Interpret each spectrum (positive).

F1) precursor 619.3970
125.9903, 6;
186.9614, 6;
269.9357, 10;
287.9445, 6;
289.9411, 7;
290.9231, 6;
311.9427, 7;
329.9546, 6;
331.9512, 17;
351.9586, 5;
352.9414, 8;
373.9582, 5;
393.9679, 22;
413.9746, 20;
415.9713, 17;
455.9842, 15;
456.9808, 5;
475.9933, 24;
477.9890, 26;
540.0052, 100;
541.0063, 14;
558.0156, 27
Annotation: Ion formula probably C30H60NaO11+. Some main peaks are unassigned, so the spectrum may be mixed. Retention 373 s.

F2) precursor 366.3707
284.2931, 100 <C18H38NO+>;
285.2955, 20;
366.3709, 63 <precursor>
Annotation: [M+H]+ of C24H47NO; a weak lead is N-cyclohexyloctadecanamide, CCCCCCCCCCCCCCCCCC(=O)NC1CCCCC1 or something close to it. (p = 0.66). Retention 538 s.
Ranked candidates for C24H47NO [M+H]+: N-cyclohexyloctadecanamide, CCCCCCCCCCCCCCCCCC(=O)NC1CCCCC1 66%; not listed 34%

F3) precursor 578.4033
114.0921, 4 <C6H12NO+>;
121.0992, 2 <C9H13+>;
124.1112, 3 <C8H14N+>;
126.1261, 2 <C8H16N+>;
131.0790, 2;
145.0961, 2;
147.1144, 4;
159.1147, 3 <C12H15+>;
161.1295, 6;
255.2089, 26 <C19H27+>;
256.2143, 5;
273.2173, 5;
435.2731, 6 <C25H39O6+>;
436.2787, 2;
560.3932, 9 <C33H54NO6+>;
561.3812, 3 <C33H53O7+>;
562.3965, 3;
578.4033, 100 <precursor>
Annotation: Likely CC1CCC2(NC1)OC1CC3C4CCC5CC(OC6OC(CO)C(O)C(O)C6O)CCC5(C)C4CCC3(C)C1C2C or a close isomer (C33H55NO7, [M+H]+). Class: Steroids and steroid derivatives. (p = 0.70). Retention 210 s.
Ranked candidates for C33H55NO7 [M+H]+: CC1CCC2(NC1)OC1CC3C4CCC5CC(OC6OC(CO)C(O)C(O)C6O)CCC5(C)C4CCC3(C)C1C2C 70%; not listed 30%

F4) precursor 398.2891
93.0686, 5 <C7H9+>;
103.0382, 33 <C4H7O3+>;
105.0675, 13;
119.0494, 5 <C8H7O+>;
121.0638, 18 <C8H9O+>;
133.0628, 51 <C9H9O+>;
135.0787, 33 <C9H11O+>;
136.0831, 9;
139.0748, 8 <C8H11O2+>;
147.0785, 8 <C10H11O+>;
149.0571, 11;
149.0947, 68 <C10H13O+>;
150.0995, 10;
159.0776, 6;
165.0901, 11 <C10H13O2+>;
177.0890, 100 <C11H13O2+>;
178.0922, 9;
191.1408, 6 <C13H19O+>;
195.0984, 22;
223.0929, 10;
241.1048, 75 <C12H17O5+>;
242.1080, 12
Annotation: Likely formula C22H36O5 ([M+NH4]+, ion C22H40NO5+). Class: Benzene and substituted derivatives. (p = 0.90). Retention 399 s.

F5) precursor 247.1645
107.0597, 6 <C6H7N2+>;
124.0857, 100 <C6H10N3+>;
125.0858, 7;
148.0852, 32 <C8H10N3+>;
165.1101, 16;
189.1126, 12 <C10H13N4+>;
206.1364, 8;
245.0997, 5
Annotation: Ion formula probably C12H19N6+. (p = 0.74). Retention 544 s.

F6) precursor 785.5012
133.0853, 1 <C6H13O3+>;
243.1180, 2;
287.1449, 1;
331.1673, 1;
785.5019, 100 <precursor>
Annotation: Tentatively CCC(C)(C)c1ccc(OCCOCCOCCOCCOCCOCCOCCOCCOCCOCCOCCOCCO)c(C(C)(C)CC)c1 (C40H74O13, [M+Na]+). This ion alone may not settle the call. (p = 0.65). Retention 391 s.

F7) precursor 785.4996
199.0920, 1 <C8H16NaO4+>;
227.1231, 1 <C10H20NaO4+>;
331.1714, 1;
785.5019, 100 <precursor>
Annotation: Tentatively CCC(C)(C)c1ccc(OCCOCCOCCOCCOCCOCCOCCOCCOCCOCCOCCOCCO)c(C(C)(C)CC)c1 (C40H74O13, [M+Na]+). This ion alone may not settle the call. (p = 0.65). Retention 388 s.

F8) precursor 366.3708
284.2924, 100 <C18H38NO+>;
285.2958, 17;
286.2979, 6;
366.3711, 57 <precursor>
Annotation: [M+H]+ of C24H47NO; a weak lead is N-cyclohexyloctadecanamide, CCCCCCCCCCCCCCCCCC(=O)NC1CCCCC1 or something close to it. (p = 0.66). Retention 535 s.
Ranked candidates for C24H47NO [M+H]+: N-cyclohexyloctadecanamide, CCCCCCCCCCCCCCCCCC(=O)NC1CCCCC1 66%; not listed 34%

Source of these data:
Organisms in the study include: Blanks, Standards, Soil
Sample: material: soil
Dataset: 3D Nightshades Soils, Blanks, Standards
Tags: Plants, Soil, Untargeted Metabolomics, Metabolomics
